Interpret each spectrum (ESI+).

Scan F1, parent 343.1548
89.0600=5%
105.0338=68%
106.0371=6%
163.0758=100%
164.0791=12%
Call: Tentatively Di(propylene glycol) dibenzoate, CC(COCC(C)OC(=O)c1ccccc1)OC(=O)c1ccccc1 (C20H22O5, [M+H]+). Class: Benzene and substituted derivatives. RT = 310 s.
Annotated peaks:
105.0338 = C7H5O+
163.0758 = C10H11O2+
Possible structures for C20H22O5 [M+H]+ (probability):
61% Di(propylene glycol) dibenzoate, CC(COCC(C)OC(=O)c1ccccc1)OC(=O)c1ccccc1
11% 2-(2-benzoyloxypropoxy)propyl benzoate, CC(COC(=O)c1ccccc1)OCC(C)OC(=O)c1ccccc1
10% 3-(3-benzoyloxypropoxy)propyl benzoate, O=C(OCCCOCCCOC(=O)c1ccccc1)c1ccccc1
9% 2-(1-benzoyloxypropan-2-yloxy)propyl benzoate, CC(COC(=O)c1ccccc1)OC(C)COC(=O)c1ccccc1
9% something else

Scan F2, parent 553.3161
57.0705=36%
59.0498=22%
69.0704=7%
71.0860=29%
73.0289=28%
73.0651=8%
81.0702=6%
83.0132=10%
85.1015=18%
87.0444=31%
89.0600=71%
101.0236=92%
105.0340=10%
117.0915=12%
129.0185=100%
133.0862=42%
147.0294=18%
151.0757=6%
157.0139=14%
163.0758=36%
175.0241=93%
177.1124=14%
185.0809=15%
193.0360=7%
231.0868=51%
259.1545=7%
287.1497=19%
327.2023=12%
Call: Small ions: 101.0236 C4H5O3+, 89.0600 C4H9O2+, 87.0444 C4H7O2+, 85.1015 C6H13+, 83.0132 C4H3O2+, 81.0702 C6H9+, 73.0289 C3H5O2+, 71.0860 C5H11+, 69.0704 C5H9+, 59.0498 C3H7O+, 57.0705 C4H9+. Commonly read as 89.0600 (polyethylene glycol unit), though other structures fit. Tentative formulas, best first: C33H45O7+ (97% of fragment height). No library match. RT = 310 s

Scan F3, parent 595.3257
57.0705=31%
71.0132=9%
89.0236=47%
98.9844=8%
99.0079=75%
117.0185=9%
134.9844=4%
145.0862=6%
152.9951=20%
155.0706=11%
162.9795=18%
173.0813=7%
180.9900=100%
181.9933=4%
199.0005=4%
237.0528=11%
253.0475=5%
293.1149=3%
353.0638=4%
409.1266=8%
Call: Ion formula probably C28H52O11P+. RT = 311 s.
Annotated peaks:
57.0705 = C4H9+
71.0132 = C3H3O2+
89.0236 = C3H5O3+
98.9844 = H4O4P+
99.0079 = C4H3O3+
117.0185 = C4H5O4+
145.0862 = C7H13O3+
152.9951 = C3H6O5P+
155.0706 = C8H11O3+
162.9795 = C4H4O5P+
173.0813 = C8H13O4+
180.9900 = C4H6O6P+
199.0005 = C4H8O7P+
237.0528 = C8H14O6P+
253.0475 = C8H14O7P+
409.1266 = C16H26O10P+

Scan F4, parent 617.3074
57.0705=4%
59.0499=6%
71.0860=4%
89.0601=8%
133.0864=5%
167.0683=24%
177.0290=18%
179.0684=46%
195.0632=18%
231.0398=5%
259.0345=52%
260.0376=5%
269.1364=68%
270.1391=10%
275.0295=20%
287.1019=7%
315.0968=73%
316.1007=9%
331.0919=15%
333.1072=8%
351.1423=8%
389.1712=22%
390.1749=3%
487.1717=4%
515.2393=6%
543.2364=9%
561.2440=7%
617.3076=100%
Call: Small ions: 89.0601 C4H9O2+, 71.0860 C5H11+, 59.0499 C3H7O+, 57.0705 C4H9+. No formula scored well. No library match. RT = 311 s

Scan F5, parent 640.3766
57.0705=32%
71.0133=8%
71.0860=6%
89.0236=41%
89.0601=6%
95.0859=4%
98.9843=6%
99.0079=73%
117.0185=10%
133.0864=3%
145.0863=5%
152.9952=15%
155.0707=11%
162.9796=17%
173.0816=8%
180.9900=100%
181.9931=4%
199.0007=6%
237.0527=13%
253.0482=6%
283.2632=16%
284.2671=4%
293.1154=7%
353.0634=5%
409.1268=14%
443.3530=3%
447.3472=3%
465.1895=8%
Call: Small ions: 99.0079 C4H3O3+, 89.0601 C4H9O2+, 89.0236 C3H5O3+, 71.0860 C5H11+, 71.0133 C3H3O2+, 57.0705 C4H9+. No formula scored well. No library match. RT = 312 s

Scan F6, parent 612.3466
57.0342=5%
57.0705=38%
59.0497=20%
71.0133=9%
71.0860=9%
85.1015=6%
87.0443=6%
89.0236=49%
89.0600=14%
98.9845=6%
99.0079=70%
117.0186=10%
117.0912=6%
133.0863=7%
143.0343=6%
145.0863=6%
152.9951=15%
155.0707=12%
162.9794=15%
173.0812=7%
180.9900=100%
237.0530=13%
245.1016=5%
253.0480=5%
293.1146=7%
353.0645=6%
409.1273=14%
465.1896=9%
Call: Small ions: 99.0079 C4H3O3+, 89.0600 C4H9O2+, 89.0236 C3H5O3+, 87.0443 C4H7O2+, 85.1015 C6H13+, 71.0860 C5H11+, 71.0133 C3H3O2+, 59.0497 C3H7O+, 57.0705 C4H9+. No formula scored well. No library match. RT = 312 s

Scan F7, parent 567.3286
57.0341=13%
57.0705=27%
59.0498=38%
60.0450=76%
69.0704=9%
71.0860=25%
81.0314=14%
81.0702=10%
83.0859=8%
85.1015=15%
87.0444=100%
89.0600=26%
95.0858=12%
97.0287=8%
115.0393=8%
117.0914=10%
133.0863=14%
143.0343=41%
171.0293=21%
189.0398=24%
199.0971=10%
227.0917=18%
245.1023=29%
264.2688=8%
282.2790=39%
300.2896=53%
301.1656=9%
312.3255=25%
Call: Small ions: 115.0393 C5H7O3+, 95.0858 C7H11+, 89.0600 C4H9O2+, 87.0444 C4H7O2+, 85.1015 C6H13+, 83.0859 C6H11+, 81.0702 C6H9+, 71.0860 C5H11+, 69.0704 C5H9+, 60.0450 C2H6NO+, 59.0498 C3H7O+, 57.0705 C4H9+, 57.0341 C3H5O+. Commonly read as 89.0600 (polyethylene glycol unit), though other structures fit. Tentative formulas, best first: C29H47N2O9+ (96% of fragment height). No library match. RT = 312 s

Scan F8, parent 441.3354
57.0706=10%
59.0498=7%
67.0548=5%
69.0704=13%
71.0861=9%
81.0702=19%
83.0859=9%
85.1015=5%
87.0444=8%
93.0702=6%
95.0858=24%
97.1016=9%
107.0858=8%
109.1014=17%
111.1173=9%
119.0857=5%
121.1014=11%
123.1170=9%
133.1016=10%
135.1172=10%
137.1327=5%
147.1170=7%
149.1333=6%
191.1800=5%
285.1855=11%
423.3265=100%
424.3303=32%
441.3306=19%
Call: C29H45O3+; most likely C29H44O3 as [M+H]+. No structure assigned. RT = 313 s.
Annotated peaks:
57.0706 = C4H9+
59.0498 = C3H7O+
67.0548 = C5H7+
69.0704 = C5H9+
71.0861 = C5H11+
81.0702 = C6H9+
83.0859 = C6H11+
85.1015 = C6H13+
87.0444 = C4H7O2+
93.0702 = C7H9+
95.0858 = C7H11+
97.1016 = C7H13+
107.0858 = C8H11+
109.1014 = C8H13+
111.1173 = C8H15+
119.0857 = C9H11+
121.1014 = C9H13+
123.1170 = C9H15+
133.1016 = C10H13+
135.1172 = C10H15+
137.1327 = C10H17+
147.1170 = C11H15+
149.1333 = C11H17+
191.1800 = C14H23+
285.1855 = C19H25O2+
423.3265 = C29H43O2+ (H2O lost)

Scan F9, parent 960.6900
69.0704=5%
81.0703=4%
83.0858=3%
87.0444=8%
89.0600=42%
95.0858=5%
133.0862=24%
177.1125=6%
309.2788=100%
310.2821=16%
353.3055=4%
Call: Small ions: 95.0858 C7H11+, 89.0600 C4H9O2+, 87.0444 C4H7O2+. Commonly read as 89.0600 (polyethylene glycol unit), though other structures fit. No formula scored well. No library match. RT = 313 s

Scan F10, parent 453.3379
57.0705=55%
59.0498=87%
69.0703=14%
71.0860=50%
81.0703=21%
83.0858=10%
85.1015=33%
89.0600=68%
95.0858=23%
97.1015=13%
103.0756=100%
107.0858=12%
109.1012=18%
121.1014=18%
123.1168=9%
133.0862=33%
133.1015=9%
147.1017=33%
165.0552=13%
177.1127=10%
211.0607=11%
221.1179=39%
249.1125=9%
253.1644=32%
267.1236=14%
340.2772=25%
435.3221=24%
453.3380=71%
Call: Composition C30H45O3+; not identified further. A better scan would help confirm this. RT = 313 s.
Annotated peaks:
57.0705 = C4H9+
59.0498 = C3H7O+
69.0703 = C5H9+
71.0860 = C5H11+
81.0703 = C6H9+
83.0858 = C6H11+
85.1015 = C6H13+
95.0858 = C7H11+
97.1015 = C7H13+
103.0756 = C5H11O2+
107.0858 = C8H11+
109.1012 = C8H13+
121.1014 = C9H13+
123.1168 = C9H15+
133.1015 = C10H13+
147.1017 = C7H15O3+
165.0552 = C9H9O3+
221.1179 = C13H17O3+
340.2772 = C24H36O+•
453.3380 = C30H45O3+ precursor

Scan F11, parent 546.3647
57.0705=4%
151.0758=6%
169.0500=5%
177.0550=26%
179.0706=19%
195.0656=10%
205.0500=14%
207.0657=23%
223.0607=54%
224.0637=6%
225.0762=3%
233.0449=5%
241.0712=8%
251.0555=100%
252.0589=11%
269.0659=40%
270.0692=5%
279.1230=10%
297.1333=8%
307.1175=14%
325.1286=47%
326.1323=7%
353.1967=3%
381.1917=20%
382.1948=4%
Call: C28H52NO9+; most likely C28H48O9 as [M+NH4]+. No structure assigned. RT = 313 s.
Annotated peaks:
151.0758 = C9H11O2+
169.0500 = C8H9O4+
177.0550 = C10H9O3+
179.0706 = C10H11O3+
195.0656 = C10H11O4+
205.0500 = C11H9O4+
207.0657 = C11H11O4+
223.0607 = C11H11O5+
233.0449 = C12H9O5+
241.0712 = C11H13O6+
251.0555 = C12H11O6+
269.0659 = C12H13O7+
279.1230 = C15H19O5+
297.1333 = C15H21O6+

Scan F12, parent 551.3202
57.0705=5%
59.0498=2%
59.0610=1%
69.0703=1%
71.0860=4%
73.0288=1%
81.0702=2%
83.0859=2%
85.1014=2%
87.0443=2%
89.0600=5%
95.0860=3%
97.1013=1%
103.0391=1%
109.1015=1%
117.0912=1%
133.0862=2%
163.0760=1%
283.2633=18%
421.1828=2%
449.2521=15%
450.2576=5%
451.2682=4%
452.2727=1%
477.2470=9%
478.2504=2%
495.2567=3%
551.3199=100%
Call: C28H48NaO9+; most likely C28H48O9 as [M+Na]+. No structure assigned. RT = 313 s.
Annotated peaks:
57.0705 = C4H9+
59.0498 = C3H7O+
69.0703 = C5H9+
71.0860 = C5H11+
73.0288 = C3H5O2+
81.0702 = C6H9+
83.0859 = C6H11+
85.1014 = C6H13+
87.0443 = C4H7O2+
89.0600 = C4H9O2+
95.0860 = C7H11+
97.1013 = C7H13+
103.0391 = C4H7O3+
133.0862 = C6H13O3+
163.0760 = C10H11O2+
283.2633 = C18H35O2+
421.1828 = C20H30NaO8+
477.2470 = C24H38NaO8+ (C4H10O lost)
495.2567 = C24H40NaO9+ (C4H8 lost)
551.3199 = C28H48NaO9+ precursor

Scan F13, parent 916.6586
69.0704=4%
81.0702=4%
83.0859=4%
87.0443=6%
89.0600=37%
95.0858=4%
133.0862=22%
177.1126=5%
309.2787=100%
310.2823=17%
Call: [M+NH4]+ of C46H90O16; probably CCCCCCCCC=CCCCCCCCC(=O)OCCOCCOCCOCCOCCOCCOCCOCCOCCOCCOCCOCCOCCOCCO or a near isomer. RT = 314 s.
Annotated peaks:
87.0443 = C4H7O2+
89.0600 = C4H9O2+
133.0862 = C6H13O3+
177.1126 = C8H17O4+
309.2787 = C20H37O2+
Possible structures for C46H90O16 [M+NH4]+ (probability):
74% CCCCCCCCC=CCCCCCCCC(=O)OCCOCCOCCOCCOCCOCCOCCOCCOCCOCCOCCOCCOCCOCCO
26% something else

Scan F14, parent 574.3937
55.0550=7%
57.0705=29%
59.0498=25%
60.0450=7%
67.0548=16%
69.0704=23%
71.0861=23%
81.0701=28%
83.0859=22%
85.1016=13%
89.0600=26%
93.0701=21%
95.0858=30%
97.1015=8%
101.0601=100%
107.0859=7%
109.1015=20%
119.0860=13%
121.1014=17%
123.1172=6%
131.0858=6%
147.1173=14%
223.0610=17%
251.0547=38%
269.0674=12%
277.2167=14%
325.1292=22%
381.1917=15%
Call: Small ions: 147.1173 C11H15+, 131.0858 C10H11+, 123.1172 C9H15+, 121.1014 C9H13+, 119.0860 C9H11+, 109.1015 C8H13+, 107.0859 C8H11+, 97.1015 C7H13+, 95.0858 C7H11+, 93.0701 C7H9+, 89.0600 C4H9O2+, 85.1016 C6H13+, 83.0859 C6H11+, 81.0701 C6H9+, 71.0861 C5H11+, 69.0704 C5H9+, 67.0548 C5H7+, 60.0450 C2H6NO+, 59.0498 C3H7O+, 57.0705 C4H9+, 55.0550 C4H7+. Commonly read as 89.0600 (polyethylene glycol unit), though other structures fit. No formula scored well. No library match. RT = 314 s

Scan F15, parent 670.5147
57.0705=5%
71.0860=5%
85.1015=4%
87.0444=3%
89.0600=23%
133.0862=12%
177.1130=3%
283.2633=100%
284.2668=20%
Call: Tentatively CCCCCCCCCCCCCCCC(=O)OCCOCCOCCOCCOCCOCCOCCOCCOCCO or a related isomer (C34H68O11, [M+NH4]+). Class: Fatty Acyls. RT = 314 s.
Annotated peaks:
57.0705 = C4H9+
71.0860 = C5H11+
89.0600 = C4H9O2+
133.0862 = C6H13O3+
283.2633 = C18H35O2+
Possible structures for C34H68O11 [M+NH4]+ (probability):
69% CCCCCCCCCCCCCCCC(=O)OCCOCCOCCOCCOCCOCCOCCOCCOCCO
31% something else

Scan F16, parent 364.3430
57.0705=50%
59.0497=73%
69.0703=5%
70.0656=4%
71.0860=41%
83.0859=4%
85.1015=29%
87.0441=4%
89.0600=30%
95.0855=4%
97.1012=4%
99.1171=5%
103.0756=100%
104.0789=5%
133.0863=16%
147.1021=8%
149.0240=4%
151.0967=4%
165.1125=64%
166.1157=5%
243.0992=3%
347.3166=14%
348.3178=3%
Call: Tentatively 1-[2-[2-(2-methoxyethoxy)ethoxy]ethoxy]tridecane, CCCCCCCCCCCCCOCCOCCOCCOC or a related isomer (C20H42O4, [M+NH4]+). RT = 315 s.
Annotated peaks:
57.0705 = C4H9+
59.0497 = C3H7O+
69.0703 = C5H9+
71.0860 = C5H11+
85.1015 = C6H13+
95.0855 = C7H11+
99.1171 = C7H15+
103.0756 = C5H11O2+
147.1021 = C7H15O3+
151.0967 = C6H15O4+
165.1125 = C7H17O4+
347.3166 = C20H43O4+ (NH3 lost)
Possible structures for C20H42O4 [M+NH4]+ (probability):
61% 1-[2-[2-(2-methoxyethoxy)ethoxy]ethoxy]tridecane, CCCCCCCCCCCCCOCCOCCOCCOC
5% 2-[2-(2-tetradecoxyethoxy)ethoxy]ethanol, CCCCCCCCCCCCCCOCCOCCOCCO
34% something else

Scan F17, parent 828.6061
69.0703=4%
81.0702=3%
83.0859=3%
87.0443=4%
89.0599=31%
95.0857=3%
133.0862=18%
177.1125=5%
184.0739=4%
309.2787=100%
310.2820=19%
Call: Tentatively CCCCCCCCC=CCCCCCCCC(=O)OCCOCCOCCOCCOCCOCCOCCOCCOCCOCCOCCOCCO or a related isomer (C42H82O14, [M+NH4]+). RT = 315 s.
Annotated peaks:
69.0703 = C5H9+
89.0599 = C4H9O2+
133.0862 = C6H13O3+
177.1125 = C8H17O4+
309.2787 = C20H37O2+
Possible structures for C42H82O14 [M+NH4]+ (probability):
69% CCCCCCCCC=CCCCCCCCC(=O)OCCOCCOCCOCCOCCOCCOCCOCCOCCOCCOCCOCCO
31% something else

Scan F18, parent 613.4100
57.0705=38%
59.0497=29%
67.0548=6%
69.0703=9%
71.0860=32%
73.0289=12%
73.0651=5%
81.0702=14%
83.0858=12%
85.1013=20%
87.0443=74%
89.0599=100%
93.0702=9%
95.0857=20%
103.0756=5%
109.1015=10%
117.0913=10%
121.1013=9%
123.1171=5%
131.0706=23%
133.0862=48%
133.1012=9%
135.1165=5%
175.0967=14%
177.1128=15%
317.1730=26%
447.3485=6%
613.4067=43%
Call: C35H58NaO7+; most likely C35H58O7 as [M+Na]+. No structure assigned. Another ion of the same compound would help confirm this. RT = 316 s.
Annotated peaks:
57.0705 = C4H9+
59.0497 = C3H7O+
67.0548 = C5H7+
69.0703 = C5H9+
71.0860 = C5H11+
73.0289 = C3H5O2+
73.0651 = C4H9O+
81.0702 = C6H9+
83.0858 = C6H11+
85.1013 = C6H13+
87.0443 = C4H7O2+
93.0702 = C7H9+
95.0857 = C7H11+
103.0756 = C5H11O2+
109.1015 = C8H13+
117.0913 = C6H13O2+
121.1013 = C9H13+
123.1171 = C9H15+
131.0706 = C6H11O3+
133.1012 = C10H13+
135.1165 = C10H15+
175.0967 = C8H15O4+
317.1730 = C17H26NaO4+
613.4067 = C35H58NaO7+ precursor

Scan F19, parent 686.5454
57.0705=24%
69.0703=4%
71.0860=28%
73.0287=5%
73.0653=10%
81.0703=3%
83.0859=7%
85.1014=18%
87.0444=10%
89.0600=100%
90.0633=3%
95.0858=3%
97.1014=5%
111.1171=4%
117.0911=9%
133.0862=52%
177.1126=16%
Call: Tentatively CCCCCCCCCCCCCCCOCCOCCOCCOCCOCCOCCOCCOCCOCCOCCO or a related isomer (C35H72O11, [M+NH4]+). Class: Organooxygen compounds. RT = 316 s.
Annotated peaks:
57.0705 = C4H9+
69.0703 = C5H9+
71.0860 = C5H11+
73.0287 = C3H5O2+
73.0653 = C4H9O+
83.0859 = C6H11+
85.1014 = C6H13+
87.0444 = C4H7O2+
89.0600 = C4H9O2+
97.1014 = C7H13+
117.0911 = C6H13O2+
133.0862 = C6H13O3+
177.1126 = C8H17O4+
Possible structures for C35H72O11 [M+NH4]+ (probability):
40% CCCCCCCCCCCCCCCOCCOCCOCCOCCOCCOCCOCCOCCOCCOCCO
60% something else

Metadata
Organism or sample type: Homo sapiens
Mass spectrometer: Q Exactive
Method: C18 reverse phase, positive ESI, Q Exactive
Time: day 2
Extract: ethanol-water (9:1)
Material: feces
Tags: SEED, untargeted metabolomics, fecal
Repository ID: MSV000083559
